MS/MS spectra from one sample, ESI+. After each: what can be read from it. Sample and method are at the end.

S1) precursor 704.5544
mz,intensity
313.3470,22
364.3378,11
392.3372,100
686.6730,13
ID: Composition C39H79NO7P+; not identified further. This scan alone may not settle the call. Retention time: 3607 s.

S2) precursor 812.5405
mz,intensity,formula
120.9660,7,
146.9817,15,
184.0731,100,C5H15NO4P+
185.0768,5,
207.9980,42,
605.5497,13,C39H73O4+
606.5526,5,
627.5315,7,C41H71O4+
628.5342,6,
ID: Likely the lipid PS 38:4 (C44H78NO10P, [M+H]+). Retention time: 3609 s.

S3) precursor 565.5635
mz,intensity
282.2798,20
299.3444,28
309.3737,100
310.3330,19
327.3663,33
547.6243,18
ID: Composition C36H73N2O2+; not identified further. This scan alone may not settle the call. Some main peaks are unassigned, so the spectrum may be mixed. Retention time: 3612 s.

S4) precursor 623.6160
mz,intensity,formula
281.2947,51,C18H37N2+
282.2783,82,C18H36NO+
283.2825,14,
296.2944,21,C19H38NO+
299.3050,87,C18H39N2O+
300.3076,12,
309.3260,47,C20H41N2+
310.3091,100,C20H40NO+
311.3126,15,
327.3363,89,C20H43N2O+
328.3395,18,
339.2873,5,
339.3361,9,C21H43N2O+
353.3491,6,
357.3472,15,C21H45N2O2+
371.3619,9,C22H47N2O2+
511.2552,9,
547.5510,5,
565.5654,38,C36H73N2O2+
566.5718,16,
ID: Best ion formula, uncertain: C38H79N4O2+. This scan alone may not settle the call. Retention time: 3612 s.
Candidates for C38H78N4O2 [M+H]+, with the chance of each: CCCCCCCCCCCCCCCC(=O)NCCNCCNCCNC(=O)CCCCCCCCCCCCCCC 27%; none of these 73%

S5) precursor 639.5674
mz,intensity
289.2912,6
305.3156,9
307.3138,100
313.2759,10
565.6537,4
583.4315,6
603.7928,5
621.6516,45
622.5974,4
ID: Best ion formula, uncertain: C43H75O3+. This scan alone may not settle the call. Some main peaks are unassigned, so the spectrum may be mixed. Retention time: 3616 s.

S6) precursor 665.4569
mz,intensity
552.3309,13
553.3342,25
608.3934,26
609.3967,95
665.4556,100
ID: Mass differences fit C4H8 to 609.3967. Formula candidates: C38H65O9+ (87% of fragment height). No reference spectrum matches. Retention time: 3619 s.

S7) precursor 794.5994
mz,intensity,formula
95.0852,5,C7H11+
121.1010,5,C9H13+
135.1167,5,C10H15+
146.9817,100,C2H5NaO4P+
184.0731,37,
279.2679,5,C19H35O+
307.2992,28,C21H39O+
589.5544,22,
611.5369,21,
735.5289,98,C41H77NaO7P+
736.5310,7,
794.6033,14,C44H86NNaO7P+ (precursor)
ID: Tentatively the lipid PC O-36:2 (C44H86NO7P, [M+Na]+). Retention time: 3622 s.

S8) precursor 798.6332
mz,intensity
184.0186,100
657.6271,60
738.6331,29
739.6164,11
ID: Best ion formula, uncertain: C46H89NO7P+. This scan alone may not settle the call. Some main peaks are unassigned, so the spectrum may be mixed. Retention time: 3626 s.

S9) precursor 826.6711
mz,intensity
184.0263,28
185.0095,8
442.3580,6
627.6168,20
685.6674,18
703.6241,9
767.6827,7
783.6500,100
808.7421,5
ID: Best ion formula, uncertain: C48H92NO9+. This scan alone may not settle the call. Some main peaks are unassigned, so the spectrum may be mixed. Retention time: 3627 s.

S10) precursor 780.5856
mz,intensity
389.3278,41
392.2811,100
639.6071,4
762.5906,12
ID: Best ion formula, uncertain: C45H83NO7P+. This scan alone may not settle the call. Retention time: 3631 s.

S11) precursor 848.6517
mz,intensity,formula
183.9880,100,
663.7524,6,
707.6301,35,C46H84NaO3+
788.6572,23,C45H90NO9+
789.6412,23,
ID: Likely the lipid HexCer 42:2;O3 (C48H91NO9, [M+Na]+). This scan alone may not settle the call. Retention time: 3633 s.

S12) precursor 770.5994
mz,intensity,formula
146.9816,17,C2H5NaO4P+
184.0730,23,
565.5544,32,C37H73O3+
587.5363,11,
711.5283,100,C39H77NaO7P+
770.6014,30,C42H86NNaO7P+ (precursor)
ID: Best ion formula, uncertain: C42H86NNaO7P+. Likely class: Glycerophospholipids. Retention time: 3638 s.

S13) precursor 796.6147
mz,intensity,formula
146.9818,56,C2H5NaO4P+
184.0732,46,
591.5707,49,
592.5742,8,
613.5525,24,
614.5564,4,
737.5455,100,C41H79NaO7P+
738.5488,17,
796.6179,12,C44H88NNaO7P+ (precursor)
ID: Best ion formula, uncertain: C44H88NNaO7P+. Likely class: Glycerophospholipids. Retention time: 3644 s.

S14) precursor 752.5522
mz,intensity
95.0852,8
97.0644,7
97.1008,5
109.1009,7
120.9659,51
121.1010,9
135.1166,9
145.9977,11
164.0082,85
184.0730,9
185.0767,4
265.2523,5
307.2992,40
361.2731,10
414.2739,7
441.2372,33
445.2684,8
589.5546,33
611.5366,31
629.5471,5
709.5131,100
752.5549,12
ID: Mass differences fit C2H8NO4P to 611.5366. Small ions: 135.1166 C10H15+, 121.1010 C9H13+, 109.1009 C8H13+, 97.1008 C7H13+, 95.0852 C7H11+. No confident formula. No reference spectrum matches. Retention time: 3648 s.

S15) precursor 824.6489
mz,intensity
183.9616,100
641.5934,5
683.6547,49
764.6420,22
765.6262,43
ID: Best ion formula, uncertain: C48H91NO7P+. This scan alone may not settle the call. Some main peaks are unassigned, so the spectrum may be mixed. Retention time: 3650 s.

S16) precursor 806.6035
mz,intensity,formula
183.9898,5,
361.2507,8,
392.2965,50,
415.3087,24,C26H41NO3+•
418.3121,10,
420.3372,8,
421.3371,8,
446.3499,47,
665.6134,100,
788.6257,14,
ID: Composition C47H85NO7P+; not identified further. Likely class: Glycerophospholipids. This scan alone may not settle the call. Retention time: 3653 s.

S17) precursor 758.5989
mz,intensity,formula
184.0731,100,C5H15NO4P+
339.2891,10,C21H39O3+
340.2925,14,
341.2949,7,
367.3196,9,C23H43O3+
368.3236,15,
369.3264,9,
393.3358,8,C25H45O3+
394.3394,16,
395.3421,12,
617.5854,24,C41H77O3+
ID: Best ion formula, uncertain: C43H85NO7P+. Likely class: Glycerophospholipids. Retention time: 3656 s.

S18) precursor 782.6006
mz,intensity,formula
95.0851,17,C7H11+
119.0853,18,C9H11+
121.1011,14,C9H13+
129.0545,16,C6H9O3+
133.1011,14,C10H13+
146.9817,100,
184.0731,94,C5H15NO4P+
203.1792,19,C15H23+
236.2370,17,C16H30N+
264.2684,23,C18H34N+
322.3464,19,C22H44N+
323.3496,26,
361.2733,51,C23H37O3+
362.2765,85,
363.2796,45,
393.3358,27,C25H45O3+
420.3229,21,C22H47NO4P+
421.3262,36,
422.3295,22,
577.5150,45,
599.4985,67,
723.4911,16,
ID: Composition C45H85NO7P+; not identified further. Likely class: Glycerophospholipids. Retention time: 3660 s.

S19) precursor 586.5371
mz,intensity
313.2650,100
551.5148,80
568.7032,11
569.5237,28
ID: Composition C35H72NO5+; not identified further. Some main peaks are unassigned, so the spectrum may be mixed. Retention time: 3662 s.

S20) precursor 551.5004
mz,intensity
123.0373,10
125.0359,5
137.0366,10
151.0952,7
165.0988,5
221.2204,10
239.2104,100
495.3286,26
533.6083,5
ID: Best ion formula, uncertain: C35H67O4+. This scan alone may not settle the call. Retention time: 3663 s.

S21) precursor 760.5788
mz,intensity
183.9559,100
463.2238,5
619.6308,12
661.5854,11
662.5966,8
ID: Best ion formula, uncertain: C42H83NO8P+. This scan alone may not settle the call. Retention time: 3663 s.

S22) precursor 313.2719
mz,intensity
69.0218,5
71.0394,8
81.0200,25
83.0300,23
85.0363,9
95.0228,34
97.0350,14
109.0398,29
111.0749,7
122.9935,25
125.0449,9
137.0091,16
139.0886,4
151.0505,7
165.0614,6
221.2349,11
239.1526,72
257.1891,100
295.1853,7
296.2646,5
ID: Best ion formula, uncertain: C19H37O3+. This scan alone may not settle the call. Some main peaks are unassigned, so the spectrum may be mixed. Retention time: 3664 s.

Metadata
Sample origin: Homo sapiens
MS platform: LTQ Orbitrap Velos
Method: lipidomics, positive mode
Material: Calu-3 2B4 cells
Time: 18 hours
Treatment: MERS-CoV delta16 mutant infection
Project: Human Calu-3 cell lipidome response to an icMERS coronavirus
